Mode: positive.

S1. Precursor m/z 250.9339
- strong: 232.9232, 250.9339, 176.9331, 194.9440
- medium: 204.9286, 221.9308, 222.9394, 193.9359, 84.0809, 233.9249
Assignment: Likely inorganic or metal-containing ion. Confidence 0.80. It comes off at 0.2 min.

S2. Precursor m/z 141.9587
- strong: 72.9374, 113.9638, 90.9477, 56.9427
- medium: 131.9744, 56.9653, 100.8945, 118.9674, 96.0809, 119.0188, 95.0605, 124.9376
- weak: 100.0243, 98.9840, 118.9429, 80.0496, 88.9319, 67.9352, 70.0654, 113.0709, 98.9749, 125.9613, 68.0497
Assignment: Likely inorganic or metal-containing ion. Confidence 0.80. It comes off at 0.3 min.

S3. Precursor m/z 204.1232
- strong: 85.0286 [C4H5O2+]
- medium: 204.1232 [precursor], 129.1386, 112.1121 [C7H14N+ (loss of C2H4O4)], 60.0813 [C3H10N+], 145.0496 [C6H9O4+ (loss of C3H9N)]
- weak: 130.1423, 113.1155
Assignment: Tentatively Acetylcarnitine, CC(=O)OC(CC(=O)O)C[N+](C)(C)C or a related isomer (C9H18NO4, [M]+). Confidence 0.70. It comes off at 0.3 min.
Possible structures for C9H18NO4 [M+H]+ (probability): Acetylcarnitine, CC(=O)OC(CC(=O)O)C[N+](C)(C)C (30%); none of these (70%)

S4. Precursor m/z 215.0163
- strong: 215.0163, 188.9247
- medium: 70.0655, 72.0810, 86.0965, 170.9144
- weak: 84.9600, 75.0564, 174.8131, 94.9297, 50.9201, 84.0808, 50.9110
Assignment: Likely inorganic or metal-containing ion. A better scan would help confirm this. Confidence 0.78. It comes off at 0.4 min.

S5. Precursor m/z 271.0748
- strong: 152.0707 [C8H10NO2+], 271.0745 [precursor]
- medium: 176.0947 [C10H12N2O+•], 227.0855 [C10H15N2O2S+ (loss of CO2)], 150.0550 [C8H8NO2+], 134.0602 [C8H8NO+], 219.0768 [C11H11N2O3+ (loss of H4OS)], 139.0501 [C6H7N2O2+], 70.0654 [C4H8N+]
- weak: 237.0876 [C11H13N2O4+ (loss of H2S)]
Assignment: Tentatively Cc1ncc(CO)c(C2NC(C(=O)O)CS2)c1O (C11H14N2O4S, [M+H]+). Confidence 0.54. It comes off at 0.4 min.
Possible structures for C11H14N2O4S [M+H]+ (probability): Cc1ncc(CO)c(C2NC(C(=O)O)CS2)c1O (54%); Cc1ncc(CO)c(C=NC(CS)C(=O)O)c1O (in silico) (7%); none of these (39%)

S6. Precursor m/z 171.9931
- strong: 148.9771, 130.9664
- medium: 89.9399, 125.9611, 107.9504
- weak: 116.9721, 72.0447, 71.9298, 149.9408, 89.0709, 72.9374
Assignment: Likely inorganic or metal-containing ion. Confidence 0.80. It comes off at 0.1 min.

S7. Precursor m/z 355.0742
- strong: 177.0326 [C5H9N2O3S+], 130.0497 [C5H8NO3+], 235.0210 [C7H11N2O3S2+], 131.0452 [C4H7N2O3+]
- medium: 355.0753 [precursor], 211.0206 [C5H11N2O3S2+], 209.0047 [C5H9N2O3S2+], 179.0484 [C5H11N2O3S+], 92.0165 [C2H6NOS+]
- weak: 296.1225, 184.0720 [C7H10N3O3+], 145.0613 [C5H9N2O3+], 77.9419, 53.0019 [C3HO+]
Assignment: [M+H]+ of C10H18N4O6S2; probably Cys-Gly disulfide, NC(CSSCC(N)C(=O)NCC(=O)O)C(=O)NCC(=O)O or a near isomer. Likely class: Carboxylic acids and derivatives. Confidence 0.72. It comes off at 0.4 min.
Possible structures for C10H18N4O6S2 [M+H]+ (probability): Cys-Gly disulfide, NC(CSSCC(N)C(=O)NCC(=O)O)C(=O)NCC(=O)O (72%); none of these (28%)

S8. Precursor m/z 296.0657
- strong: 104.1070 [C5H14NO+ choline]
- medium: 236.9927 [C5H11KO6P+ (*CCOP(=O)([O-])OCC(O)CO)], 296.0664 [precursor], 86.0966 [C5H12N+], 169.9860
Assignment: [M+K]+ of C8H20NO6P, probably Glycero-3-phosphocholine, C[N+](C)(C)CCOP(=O)([O-])OCC(O)CO. Likely class: Glycerophospholipids. Confidence 0.82. It comes off at 0.3 min.
Possible structures for C8H20NO6P [M+K]+ (probability): Glycero-3-phosphocholine, C[N+](C)(C)CCOP(=O)([O-])OCC(O)CO (82%); none of these (18%)

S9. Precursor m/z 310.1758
- strong: 213.1231 [C10H17N2O3+ (loss of C5H7NO)], 70.0655 [C4H8N+], 310.1768 [precursor]
- medium: 98.0602 [C5H8NO+], 195.1124 [C10H15N2O2+], 116.0707 [C5H10NO2+], 126.0552 [C6H8NO2+], 84.0447 [C4H6NO+], 84.0812 [C5H10N+]
- weak: 175.0514, 180.0495, 108.1488, 98.0338, 51.9804
Assignment: [M+H]+ of C15H23N3O4; probably Pro-Pro-Pro, O=C(O)C1CCCN1C(=O)C1CCCN1C(=O)C1CCCN1 or a near isomer. Likely class: Polypeptides. Confidence 0.78. It comes off at 0.4 min.
Possible structures for C15H23N3O4 [M+H]+ (probability): Pro-Pro-Pro, O=C(O)C1CCCN1C(=O)C1CCCN1C(=O)C1CCCN1 (78%); none of these (22%)

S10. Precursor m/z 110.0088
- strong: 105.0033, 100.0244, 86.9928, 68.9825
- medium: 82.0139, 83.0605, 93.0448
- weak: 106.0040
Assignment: Reads as magnesium adduct ion (MgC3H4NO2+). Confidence 0.96. It comes off at 0.2 min.

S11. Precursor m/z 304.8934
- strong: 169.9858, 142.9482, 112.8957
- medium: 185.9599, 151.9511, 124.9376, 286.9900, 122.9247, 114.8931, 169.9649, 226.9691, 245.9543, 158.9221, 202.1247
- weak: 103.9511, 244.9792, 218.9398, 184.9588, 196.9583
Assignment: Likely inorganic or metal-containing ion. Confidence 0.80. It comes off at 0.2 min.

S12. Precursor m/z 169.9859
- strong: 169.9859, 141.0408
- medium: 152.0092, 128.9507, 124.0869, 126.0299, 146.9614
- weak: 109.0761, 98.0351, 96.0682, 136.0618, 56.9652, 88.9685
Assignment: Likely inorganic or metal-containing ion. A better scan would help confirm this. Confidence 0.78. It comes off at 0.3 min.

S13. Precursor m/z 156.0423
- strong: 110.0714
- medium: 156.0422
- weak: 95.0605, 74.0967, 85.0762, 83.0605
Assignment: Likely inorganic or metal-containing ion. A better scan would help confirm this. Confidence 0.78. It comes off at 0.3 min.

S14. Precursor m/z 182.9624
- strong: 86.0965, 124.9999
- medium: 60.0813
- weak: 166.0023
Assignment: No confident formula. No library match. It comes off at 0.2 min.

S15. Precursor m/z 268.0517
- strong: 164.9885 [C5H6KN2S+], 268.0518 [precursor], 180.9832 [C5H6KN2OS+ (loss of C4H9NO)], 136.0618
- medium: 208.0306 [C7H11KN3S+ (loss of C2H4O2)], 194.0146 [C6H9KN3S+ (loss of C3H6O2)], 224.0623 [C8H15KN3S+ (loss of CO2)]
- weak: 208.9785 [C6H6KN2O2S+ (*C(Cc1cnc([S-])[nH]1)C(=O)O)], 222.0014
Assignment: [M+K]+ of C9H15N3O2S, probably Ergothioneine, C[N+](C)(C)C(Cc1cnc([S-])[nH]1)C(=O)O. This ion alone may not settle the call. Confidence 0.72. It comes off at 0.3 min.

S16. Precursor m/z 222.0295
- strong: 86.0966 [C5H12N+], 222.0295 [precursor], 162.9559 [C2H5KO4P+ (loss of C3H9N)]
- medium: 197.9519, 164.9304, 198.9857, 184.0128, 199.9514, 198.9532, 215.9621
- weak: 104.1069 [C5H14NO+], 166.0020
Assignment: Tentatively Phosphocholine, C[N+](C)(C)CCOP(=O)([O-])O (C5H14NO4P, [M+K]+). Likely class: Organic phosphoric acids and derivatives. Confidence 0.63. It comes off at 0.3 min.
Possible structures for C5H14NO4P [M+K]+ (probability): Phosphocholine, C[N+](C)(C)CCOP(=O)([O-])O (63%); none of these (37%)

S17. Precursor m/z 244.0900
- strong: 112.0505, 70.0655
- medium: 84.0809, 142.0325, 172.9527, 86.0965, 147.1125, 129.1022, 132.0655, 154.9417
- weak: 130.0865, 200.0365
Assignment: By mass alone: 147.1125 C6H15N2O2+, 132.0655 C5H10NO3+. No confident formula. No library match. It comes off at 0.4 min.

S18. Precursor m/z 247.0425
- strong: 247.0426 [precursor], 229.0321 [C7H10NaO7+ (loss of H2O)]
- medium: 85.0286 [C4H5O2+], 100.0758
- weak: 60.0812, 103.0390 [C4H7O3+], 143.0274, 117.1024, 58.0656, 189.0757, 202.1008, 84.0809, 112.8956, 118.0862
Assignment: Ion C7H12NaO8+, likely [M+Na]+ of C7H12O8; structure open. Confidence 0.74. It comes off at 0.3 min.
Possible structures for C7H12O8 [M+Na]+ (probability): 2,3-dihydroxy-3-(3,4,5-trihydroxyoxolan-2-yl)propanoic acid, O=C(O)C(O)C(O)C1OC(O)C(O)C1O (9%); O=C(O)OCC1OC(O)C(O)C(O)C1O (4%); 2,3,4,5,6-pentahydroxy-7-oxoheptanoic acid, O=CC(O)C(O)C(O)C(O)C(O)C(=O)O (3%); none of these (84%)

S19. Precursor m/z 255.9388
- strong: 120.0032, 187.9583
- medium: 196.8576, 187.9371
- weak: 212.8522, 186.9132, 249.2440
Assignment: Likely inorganic or metal-containing ion. A better scan would help confirm this. Confidence 0.78. It comes off at 0.2 min.

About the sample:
Organism: Mus musculus
Acquired on: Q Exactive
Study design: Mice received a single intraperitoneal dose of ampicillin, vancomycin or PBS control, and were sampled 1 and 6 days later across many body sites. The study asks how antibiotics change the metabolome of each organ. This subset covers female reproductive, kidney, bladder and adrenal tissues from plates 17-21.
Material: uterus
Extract: methanol-water (1:1)
Sex: female
Method: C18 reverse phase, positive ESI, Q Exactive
Title: ABX 3D Mouse Plates 17-21
